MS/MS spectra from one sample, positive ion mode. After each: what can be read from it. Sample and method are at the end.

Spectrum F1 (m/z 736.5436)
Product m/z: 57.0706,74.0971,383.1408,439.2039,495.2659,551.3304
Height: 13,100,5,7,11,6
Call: By mass alone: 74.0971 C4H12N+. Ranked ion formulas (unconfirmed): C46H75NO4P+ 0.12. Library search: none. It comes off at 712 s.

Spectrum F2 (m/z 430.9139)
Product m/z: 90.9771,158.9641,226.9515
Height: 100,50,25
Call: Reads as salt cluster ion (C6H6O12Na7+). (p = 0.84). It comes off at 713 s.

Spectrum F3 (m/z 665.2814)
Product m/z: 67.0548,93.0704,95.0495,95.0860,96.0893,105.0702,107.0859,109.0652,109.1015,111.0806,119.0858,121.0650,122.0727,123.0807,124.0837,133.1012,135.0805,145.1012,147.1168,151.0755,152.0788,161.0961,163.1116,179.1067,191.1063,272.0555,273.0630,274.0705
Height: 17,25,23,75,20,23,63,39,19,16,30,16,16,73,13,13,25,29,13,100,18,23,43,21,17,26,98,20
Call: C36H42NO11+; most likely C36H43NO12 as [M+H-H2O]+. No structure assigned. What was isolated is the M+1 isotope of that ion. (p = 0.82). It comes off at 699 s.

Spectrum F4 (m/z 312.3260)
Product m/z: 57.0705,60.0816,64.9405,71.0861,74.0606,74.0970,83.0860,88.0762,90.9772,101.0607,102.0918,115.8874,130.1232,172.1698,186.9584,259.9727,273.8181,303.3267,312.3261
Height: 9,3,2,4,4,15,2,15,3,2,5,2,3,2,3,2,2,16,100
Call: C20H42NO+; most likely C20H41NO as [M+H]+. No structure assigned. (p = 0.92). It comes off at 705 s.
Annotated peaks: 57.0705 C4H9+; 60.0816 C3H10N+; 71.0861 C5H11+; 74.0606 C3H8NO+; 74.0970 C4H12N+; 83.0860 C6H11+; 88.0762 C4H10NO+; 102.0918 C5H12NO+; 130.1232 C7H16NO+ loss of C13H26; 172.1698 C10H22NO+ loss of C10H20; 312.3261 C20H42NO+ precursor
Structure candidates for C20H41NO [M+H]+, most likely first: Icosanamide, CCCCCCCCCCCCCCCCCCCC(N)=O (39%); 4-hexadecylmorpholine, CCCCCCCCCCCCCCCCN1CCOCC1 (8%); N,N-diethylhexadecanamide, CCCCCCCCCCCCCCCC(=O)N(CC)CC (4%); something else (49%)

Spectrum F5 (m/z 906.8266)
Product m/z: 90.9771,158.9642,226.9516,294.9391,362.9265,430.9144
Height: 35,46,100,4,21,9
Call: Reads as salt cluster ion (C13H13O26Na14+). A better scan would help confirm this. (p = 0.88). It comes off at 710 s.

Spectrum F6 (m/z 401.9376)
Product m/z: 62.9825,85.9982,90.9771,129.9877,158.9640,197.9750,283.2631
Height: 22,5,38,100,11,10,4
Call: Reads as inorganic or metal-containing ion. (p = 0.80). It comes off at 702 s.

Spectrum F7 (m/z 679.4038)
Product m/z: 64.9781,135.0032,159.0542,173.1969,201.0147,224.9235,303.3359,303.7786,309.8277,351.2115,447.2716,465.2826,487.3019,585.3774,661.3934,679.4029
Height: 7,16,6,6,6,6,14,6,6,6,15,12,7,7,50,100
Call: [M+Na]+ of C35H60O11; a weak lead is Monensin B, COC(C(C)C(=O)O)C(C)C1OC2(CCC(C)(C3CCC(C)(C4OC(C5OC(O)(CO)C(C)CC5C)CC4C)O3)O2)CC(O)C1C or something close to it. Likely class: Fatty Acyls. A better scan would help confirm this. (p = 0.52). It comes off at 704 s.
Annotated peaks: 351.2115 C27H27+; 447.2716 C24H40NaO6+; 465.2826 C24H42NaO7+; 661.3934 C35H58NaO10+ loss of H2O; 679.4029 C35H60NaO11+ precursor
Structure candidates for C35H60O11 [M+Na]+, most likely first: Monensin B, COC(C(C)C(=O)O)C(C)C1OC2(CCC(C)(C3CCC(C)(C4OC(C5OC(O)(CO)C(C)CC5C)CC4C)O3)O2)CC(O)C1C (39%); something else (61%)

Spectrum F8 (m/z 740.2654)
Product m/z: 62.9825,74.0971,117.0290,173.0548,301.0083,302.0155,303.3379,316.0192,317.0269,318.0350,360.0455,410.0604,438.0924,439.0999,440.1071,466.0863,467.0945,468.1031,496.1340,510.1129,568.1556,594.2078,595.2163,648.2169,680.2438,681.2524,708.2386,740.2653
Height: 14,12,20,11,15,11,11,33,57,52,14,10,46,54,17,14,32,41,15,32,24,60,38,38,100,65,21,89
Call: Precursor loses CH4O to 708.2386, C2H4O2 to 680.2438, C6H10O4 to 594.2078. By mass alone: 74.0971 C4H12N+. Formula: undetermined. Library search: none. It comes off at 710 s.

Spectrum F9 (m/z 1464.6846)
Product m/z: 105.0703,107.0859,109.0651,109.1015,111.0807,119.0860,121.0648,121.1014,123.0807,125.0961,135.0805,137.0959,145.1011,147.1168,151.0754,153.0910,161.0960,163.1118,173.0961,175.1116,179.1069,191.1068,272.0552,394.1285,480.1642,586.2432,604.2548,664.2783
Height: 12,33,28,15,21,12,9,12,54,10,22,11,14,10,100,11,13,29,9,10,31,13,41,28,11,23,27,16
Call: By mass alone: 163.1118 C11H15O+, 147.1168 C11H15+, 145.1011 C11H13+, 137.0959 C9H13O+, 135.0805 C9H11O+, 125.0961 C8H13O+, 123.0807 C8H11O+, 121.1014 C9H13+, 121.0648 C8H9O+, 119.0860 C9H11+, 111.0807 C7H11O+, 109.1015 C8H13+, 109.0651 C7H9O+, 107.0859 C8H11+, 105.0703 C8H9+. Formula: undetermined. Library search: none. It comes off at 706 s.

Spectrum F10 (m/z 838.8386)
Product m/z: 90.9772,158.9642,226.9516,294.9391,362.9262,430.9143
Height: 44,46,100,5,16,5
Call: Reads as salt cluster ion (C12H8O20F6Na11+). A better scan would help confirm this. (p = 0.88). It comes off at 716 s.

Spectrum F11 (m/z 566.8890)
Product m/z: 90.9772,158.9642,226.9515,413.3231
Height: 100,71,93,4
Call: Reads as inorganic or metal-containing ion. (p = 0.80). It comes off at 703 s.

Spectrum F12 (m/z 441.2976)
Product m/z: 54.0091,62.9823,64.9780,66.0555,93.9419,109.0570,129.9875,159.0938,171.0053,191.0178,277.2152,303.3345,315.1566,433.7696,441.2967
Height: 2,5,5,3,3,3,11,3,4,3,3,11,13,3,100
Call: [M+Na]+ of C26H42O4; a weak lead is Diisononyl phthalate, CC(C)CCCCCCOC(=O)c1ccccc1C(=O)OCCCCCCC(C)C or something close to it. It comes off at 702 s.

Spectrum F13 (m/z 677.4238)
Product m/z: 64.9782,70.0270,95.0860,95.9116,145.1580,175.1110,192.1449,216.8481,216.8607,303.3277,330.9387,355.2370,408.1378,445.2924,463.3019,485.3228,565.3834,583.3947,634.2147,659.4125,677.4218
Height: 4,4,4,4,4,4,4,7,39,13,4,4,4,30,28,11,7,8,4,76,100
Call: [M+Na]+ of C36H62O10; a weak lead is 26-Deoxymonensin A, CCC1(C2OC(C3OC(C)(O)C(C)CC3C)CC2C)CCC(C2(C)CCC3(CC(O)C(C)C(C(C)C(OC)C(C)C(=O)O)O3)O2)O1 or something close to it. A better scan would help confirm this. (p = 0.51). It comes off at 699 s.
Annotated peaks: 95.0860 C7H11+; 145.1580 C9H21O+; 175.1110 C12H15O+; 445.2924 C25H42NaO5+; 485.3228 C28H46NaO5+ loss of C8H16O5; 659.4125 C36H60NaO9+ loss of H2O; 677.4218 C36H62NaO10+ precursor
Structure candidates for C36H62O10 [M+Na]+, most likely first: 26-Deoxymonensin A, CCC1(C2OC(C3OC(C)(O)C(C)CC3C)CC2C)CCC(C2(C)CCC3(CC(O)C(C)C(C(C)C(OC)C(C)C(=O)O)O3)O2)O1 (37%); CCC1(C2OC(C3OC(O)(CO)C(C)CC3C)CC2C)CCC(C2(C)CCC3(CCC(C)C(C(C)C(OC)C(C)C(=O)O)O3)O2)O1 (15%); CCC1(C2OCC(C3OC(O)(CO)C(C)CC3C)C2C)CCC(C2(C)CCC3(CC(O)C(C)C(C(C)C(CO)C(C)C=O)O3)O2)O1 (5%); something else (43%)

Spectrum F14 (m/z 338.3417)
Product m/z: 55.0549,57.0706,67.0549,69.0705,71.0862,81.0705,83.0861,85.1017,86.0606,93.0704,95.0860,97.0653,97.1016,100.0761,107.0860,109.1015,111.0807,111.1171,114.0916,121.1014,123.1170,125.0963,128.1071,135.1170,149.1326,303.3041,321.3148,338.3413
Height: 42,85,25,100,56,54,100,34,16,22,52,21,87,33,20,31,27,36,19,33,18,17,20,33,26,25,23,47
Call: C22H44NO+; most likely C22H43NO as [M+H]+. No structure assigned. (p = 0.93). It comes off at 709 s.
Annotated peaks: 55.0549 C4H7+; 57.0706 C4H9+; 67.0549 C5H7+; 69.0705 C5H9+; 71.0862 C5H11+; 81.0705 C6H9+; 83.0861 C6H11+; 85.1017 C6H13+; 86.0606 C4H8NO+; 93.0704 C7H9+; 95.0860 C7H11+; 97.0653 C6H9O+; 97.1016 C7H13+; 100.0761 C5H10NO+; 107.0860 C8H11+; 109.1015 C8H13+; 111.0807 C7H11O+; 111.1171 C8H15+; 114.0916 C6H12NO+; 121.1014 C9H13+; 123.1170 C9H15+; 125.0963 C8H13O+; 128.1071 C7H14NO+; 135.1170 C10H15+; 149.1326 C11H17+ loss of C11H27NO; 303.3041 C22H39+ loss of H2O + NH3; 321.3148 C22H41O+ loss of NH3; 338.3413 C22H44NO+ precursor

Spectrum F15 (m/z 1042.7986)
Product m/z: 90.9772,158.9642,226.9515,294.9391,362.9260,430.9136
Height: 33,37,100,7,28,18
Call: Reads as salt cluster ion (C15H11O26F6Na14+). (p = 0.90). It comes off at 700 s.

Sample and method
MS platform: Q Exactive HF
Preparation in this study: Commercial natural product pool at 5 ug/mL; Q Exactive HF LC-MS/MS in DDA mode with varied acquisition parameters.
Method: DDA, MS2 resolution 30K
Dose: 5 ug/mL
Material: commercial natural products pool
Study: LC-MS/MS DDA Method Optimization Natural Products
